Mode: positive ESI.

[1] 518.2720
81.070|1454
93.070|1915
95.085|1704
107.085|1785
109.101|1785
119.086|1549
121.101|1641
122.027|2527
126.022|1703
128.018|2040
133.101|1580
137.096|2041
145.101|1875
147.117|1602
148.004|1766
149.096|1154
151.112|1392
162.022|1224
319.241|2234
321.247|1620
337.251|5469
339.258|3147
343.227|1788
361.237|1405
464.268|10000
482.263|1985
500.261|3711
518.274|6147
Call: Mass differences fit H2O to 500.261. Small ions: 147.117 C11H15+, 145.101 C11H13+, 137.096 C9H13O+, 121.101 C9H13+, 109.101 C8H13+, 107.085 C8H11+, 95.085 C7H11+, 93.070 C7H9+. No formula scored well. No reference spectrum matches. RT = 678 s

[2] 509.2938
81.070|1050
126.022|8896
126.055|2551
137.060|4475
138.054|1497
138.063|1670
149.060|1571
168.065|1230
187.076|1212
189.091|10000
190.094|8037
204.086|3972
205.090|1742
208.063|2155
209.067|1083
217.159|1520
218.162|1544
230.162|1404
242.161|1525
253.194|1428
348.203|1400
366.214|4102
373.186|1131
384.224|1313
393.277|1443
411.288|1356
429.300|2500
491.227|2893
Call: Best ion formula, uncertain: C27H42NO8+. What was isolated is the M+1 isotope of that ion. RT = 678 s

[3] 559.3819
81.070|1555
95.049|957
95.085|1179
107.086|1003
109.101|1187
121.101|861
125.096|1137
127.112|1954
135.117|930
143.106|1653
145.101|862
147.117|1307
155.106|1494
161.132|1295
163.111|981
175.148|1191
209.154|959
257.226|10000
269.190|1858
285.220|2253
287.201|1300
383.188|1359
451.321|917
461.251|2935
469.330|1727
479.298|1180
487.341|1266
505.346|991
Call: Small ions: 161.132 C12H17+, 147.117 C11H15+, 143.106 C8H15O2+, 127.112 C8H15O+, 125.096 C8H13O+, 109.101 C8H13+, 95.085 C7H11+, 81.070 C6H9+. Candidate ion formulas, none certain: C30H55O9+ (89% of fragment height). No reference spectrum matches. RT = 679 s

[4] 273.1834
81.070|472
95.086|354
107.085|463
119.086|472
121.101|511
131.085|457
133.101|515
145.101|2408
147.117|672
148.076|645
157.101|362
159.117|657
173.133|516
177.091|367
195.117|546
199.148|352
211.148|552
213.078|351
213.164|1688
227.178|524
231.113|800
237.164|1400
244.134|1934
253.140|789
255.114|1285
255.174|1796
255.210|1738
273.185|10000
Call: Mass differences fit H2O to 255.174, CH2O2 to 227.178, C2H4O2 to 213.164. Small ions: 173.133 C13H17+, 159.117 C12H15+, 147.117 C11H15+, 145.101 C11H13+, 133.101 C10H13+, 121.101 C9H13+, 119.086 C9H11+, 81.070 C6H9+. No formula scored well. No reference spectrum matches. RT = 680 s

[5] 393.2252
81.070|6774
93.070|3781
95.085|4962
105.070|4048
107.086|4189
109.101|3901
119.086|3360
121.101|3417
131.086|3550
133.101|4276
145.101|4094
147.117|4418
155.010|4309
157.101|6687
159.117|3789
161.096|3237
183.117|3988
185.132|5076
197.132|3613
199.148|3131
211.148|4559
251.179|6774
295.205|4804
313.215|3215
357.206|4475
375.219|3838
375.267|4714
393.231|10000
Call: Assigned ions: 295.205 C21H27O+, 251.179 C19H23+, 185.132 C14H17+, 157.101 C12H13+, 95.085 C7H11+, 81.070 C6H9+. Likely formula C22H32O6 ([M+H]+, ion C22H33O6+). (p = 0.82). RT = 680 s

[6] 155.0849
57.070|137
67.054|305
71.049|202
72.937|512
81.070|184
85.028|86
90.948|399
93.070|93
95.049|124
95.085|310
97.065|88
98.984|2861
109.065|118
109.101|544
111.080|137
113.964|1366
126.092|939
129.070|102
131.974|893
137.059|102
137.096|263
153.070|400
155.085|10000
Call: Best ion formula, uncertain: C12H11+. The call may need more than this one scan. RT = 681 s

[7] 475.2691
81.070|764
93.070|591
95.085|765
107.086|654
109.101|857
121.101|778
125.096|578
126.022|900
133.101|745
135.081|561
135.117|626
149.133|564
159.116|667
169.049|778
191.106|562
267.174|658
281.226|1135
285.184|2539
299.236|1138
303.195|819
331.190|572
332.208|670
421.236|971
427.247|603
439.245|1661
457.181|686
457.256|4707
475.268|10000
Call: Peaks explained: 457.256 C27H37O6+, 285.184 C19H25O2+. Best ion formula, uncertain: C27H39O7+. (p = 0.59). RT = 681 s.
Possible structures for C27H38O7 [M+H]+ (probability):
  Lucidenic acid L, CC(CCC(=O)O)C1CC(=O)C2(C)C3=C(C(=O)C(O)C12C)C1(C)CCC(O)C(C)(C)C1CC3=O 0.12
  something else 0.88

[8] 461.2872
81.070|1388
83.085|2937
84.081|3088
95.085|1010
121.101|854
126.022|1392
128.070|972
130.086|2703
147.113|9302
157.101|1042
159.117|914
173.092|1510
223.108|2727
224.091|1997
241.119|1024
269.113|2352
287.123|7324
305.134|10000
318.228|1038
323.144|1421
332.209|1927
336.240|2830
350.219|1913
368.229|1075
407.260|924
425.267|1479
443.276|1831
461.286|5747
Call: Mass differences fit H2O to 443.276, 2 H2O to 425.267. Small ions: 173.092 C7H13N2O3+, 157.101 C12H13+, 147.113 C6H15N2O2+, 130.086 C6H12NO2+, 95.085 C7H11+, 84.081 C5H10N+, 83.085 C6H11+, 81.070 C6H9+. Often a marker: 84.081 (lysine or pipecolate immonium); isomers are possible. No formula scored well. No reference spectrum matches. RT = 682 s

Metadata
Sample origin: Homo sapiens
Sample: material: meconium; method: LC-MS/MS positive, data-dependent MS2 setting IE2
Title: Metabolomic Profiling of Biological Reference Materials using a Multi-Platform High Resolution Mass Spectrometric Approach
Tags: Metabolomics, Biofluid
